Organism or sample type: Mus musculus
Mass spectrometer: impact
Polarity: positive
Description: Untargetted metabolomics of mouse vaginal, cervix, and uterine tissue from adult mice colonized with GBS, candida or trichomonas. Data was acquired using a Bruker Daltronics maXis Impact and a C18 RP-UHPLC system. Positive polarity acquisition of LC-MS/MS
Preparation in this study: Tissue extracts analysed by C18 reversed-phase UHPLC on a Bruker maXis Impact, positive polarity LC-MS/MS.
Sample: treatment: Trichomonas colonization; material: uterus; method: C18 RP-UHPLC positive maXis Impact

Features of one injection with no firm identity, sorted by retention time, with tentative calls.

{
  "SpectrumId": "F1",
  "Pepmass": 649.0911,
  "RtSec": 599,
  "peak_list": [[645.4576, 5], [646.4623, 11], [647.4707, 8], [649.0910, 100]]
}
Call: Reads as inorganic or metal-containing ion. A better scan would help confirm this.

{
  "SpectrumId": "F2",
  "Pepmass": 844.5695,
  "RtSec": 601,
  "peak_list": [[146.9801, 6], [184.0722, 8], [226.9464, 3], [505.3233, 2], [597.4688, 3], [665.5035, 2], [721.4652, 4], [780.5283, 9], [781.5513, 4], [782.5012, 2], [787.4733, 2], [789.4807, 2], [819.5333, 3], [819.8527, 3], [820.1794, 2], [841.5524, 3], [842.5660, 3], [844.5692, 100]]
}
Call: Ion formula probably C45H83NO11P+. A better scan would help confirm this.

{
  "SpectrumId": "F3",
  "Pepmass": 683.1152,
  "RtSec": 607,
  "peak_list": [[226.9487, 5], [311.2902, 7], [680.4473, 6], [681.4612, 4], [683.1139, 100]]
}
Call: Reads as inorganic or metal-containing ion. A better scan would help confirm this.

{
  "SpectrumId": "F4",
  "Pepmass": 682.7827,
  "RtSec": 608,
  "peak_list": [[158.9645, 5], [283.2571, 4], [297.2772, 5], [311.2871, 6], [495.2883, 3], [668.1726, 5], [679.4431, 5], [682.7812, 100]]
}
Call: Reads as inorganic or metal-containing ion. A better scan would help confirm this.

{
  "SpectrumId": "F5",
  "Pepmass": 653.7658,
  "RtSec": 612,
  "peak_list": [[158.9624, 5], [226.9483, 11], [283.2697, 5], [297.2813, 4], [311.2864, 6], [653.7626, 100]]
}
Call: Reads as inorganic or metal-containing ion. A better scan would help confirm this.

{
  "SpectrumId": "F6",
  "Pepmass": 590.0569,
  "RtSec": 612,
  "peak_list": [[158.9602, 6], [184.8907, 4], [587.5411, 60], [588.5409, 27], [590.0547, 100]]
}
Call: Reads as inorganic or metal-containing ion.

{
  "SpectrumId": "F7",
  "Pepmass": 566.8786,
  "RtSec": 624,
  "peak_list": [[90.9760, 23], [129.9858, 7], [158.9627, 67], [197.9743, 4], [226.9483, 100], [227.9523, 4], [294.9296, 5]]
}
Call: Reads as inorganic or metal-containing ion.

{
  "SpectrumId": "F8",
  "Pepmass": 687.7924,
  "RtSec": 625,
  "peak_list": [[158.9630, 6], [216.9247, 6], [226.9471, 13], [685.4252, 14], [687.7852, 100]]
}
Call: Reads as inorganic or metal-containing ion.

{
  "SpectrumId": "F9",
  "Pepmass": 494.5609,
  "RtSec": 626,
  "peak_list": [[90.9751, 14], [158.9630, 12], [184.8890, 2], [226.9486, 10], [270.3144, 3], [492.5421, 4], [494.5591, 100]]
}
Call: Reads as inorganic or metal-containing ion. A better scan would help confirm this.

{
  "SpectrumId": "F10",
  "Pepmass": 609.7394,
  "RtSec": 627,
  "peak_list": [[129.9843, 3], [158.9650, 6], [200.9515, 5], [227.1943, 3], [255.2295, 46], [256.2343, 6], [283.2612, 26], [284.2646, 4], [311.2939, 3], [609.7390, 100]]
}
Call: Reads as inorganic or metal-containing ion. A better scan would help confirm this.

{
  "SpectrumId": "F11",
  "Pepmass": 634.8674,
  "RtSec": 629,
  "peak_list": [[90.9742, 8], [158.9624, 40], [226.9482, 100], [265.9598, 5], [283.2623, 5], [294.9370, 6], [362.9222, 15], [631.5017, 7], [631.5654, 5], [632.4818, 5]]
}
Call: Reads as inorganic or metal-containing ion.

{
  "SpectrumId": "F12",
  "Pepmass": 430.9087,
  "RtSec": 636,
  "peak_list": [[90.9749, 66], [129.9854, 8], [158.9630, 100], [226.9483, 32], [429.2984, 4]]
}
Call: Reads as inorganic or metal-containing ion.

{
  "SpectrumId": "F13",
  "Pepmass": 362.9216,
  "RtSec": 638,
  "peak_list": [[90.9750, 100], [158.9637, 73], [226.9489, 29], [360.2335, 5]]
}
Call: Reads as inorganic or metal-containing ion.

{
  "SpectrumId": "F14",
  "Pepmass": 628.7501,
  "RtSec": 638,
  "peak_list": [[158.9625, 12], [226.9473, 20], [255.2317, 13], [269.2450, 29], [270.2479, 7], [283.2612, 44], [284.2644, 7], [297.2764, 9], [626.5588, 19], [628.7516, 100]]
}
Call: Reads as inorganic or metal-containing ion. A better scan would help confirm this.

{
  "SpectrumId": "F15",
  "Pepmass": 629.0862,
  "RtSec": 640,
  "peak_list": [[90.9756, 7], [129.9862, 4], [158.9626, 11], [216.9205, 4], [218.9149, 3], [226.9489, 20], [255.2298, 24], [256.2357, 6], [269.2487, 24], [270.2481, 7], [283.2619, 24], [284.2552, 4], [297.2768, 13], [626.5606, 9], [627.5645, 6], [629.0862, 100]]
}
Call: Reads as inorganic or metal-containing ion. A better scan would help confirm this.
